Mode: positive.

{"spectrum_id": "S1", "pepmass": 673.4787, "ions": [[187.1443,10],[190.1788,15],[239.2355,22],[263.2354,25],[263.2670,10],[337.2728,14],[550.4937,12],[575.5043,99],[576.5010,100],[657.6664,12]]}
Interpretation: Composition C37H70O8P+; not identified further. tR 726 s.

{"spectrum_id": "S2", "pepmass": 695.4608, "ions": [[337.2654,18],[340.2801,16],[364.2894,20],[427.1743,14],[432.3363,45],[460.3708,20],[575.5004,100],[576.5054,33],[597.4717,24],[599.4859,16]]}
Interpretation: Ion formula probably C37H69NaO8P+. tR 690 s.

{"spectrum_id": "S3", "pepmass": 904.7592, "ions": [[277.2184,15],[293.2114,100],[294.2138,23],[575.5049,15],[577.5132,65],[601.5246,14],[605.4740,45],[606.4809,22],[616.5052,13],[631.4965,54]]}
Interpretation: Fragment formulas: 575.5049 C37H67O4+, 293.2114 C18H29O3+. Ion formula probably C55H102NO8+. tR 644 s.

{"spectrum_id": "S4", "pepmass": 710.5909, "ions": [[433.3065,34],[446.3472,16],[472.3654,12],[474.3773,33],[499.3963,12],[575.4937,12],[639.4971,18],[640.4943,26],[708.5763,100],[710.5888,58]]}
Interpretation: Ion formula probably C42H80NO7+. tR 673 s.

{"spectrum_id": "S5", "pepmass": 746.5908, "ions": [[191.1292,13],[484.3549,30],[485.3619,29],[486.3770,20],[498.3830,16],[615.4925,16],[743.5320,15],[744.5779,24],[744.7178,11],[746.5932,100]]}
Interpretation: Ion formula probably C45H80NO7+. tR 699 s.

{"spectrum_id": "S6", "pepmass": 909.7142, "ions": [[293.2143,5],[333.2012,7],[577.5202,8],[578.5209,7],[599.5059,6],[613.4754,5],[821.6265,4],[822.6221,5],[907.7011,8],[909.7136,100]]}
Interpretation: Composition C55H98NaO8+; not identified further. This ion alone may not settle the call. tR 647 s.

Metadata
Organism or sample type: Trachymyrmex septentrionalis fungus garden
Acquired on: maXis
Method: C18 reversed phase, ESI, maXis Q-TOF
Material: fungus garden
Extract: dichloromethane/methanol
Project: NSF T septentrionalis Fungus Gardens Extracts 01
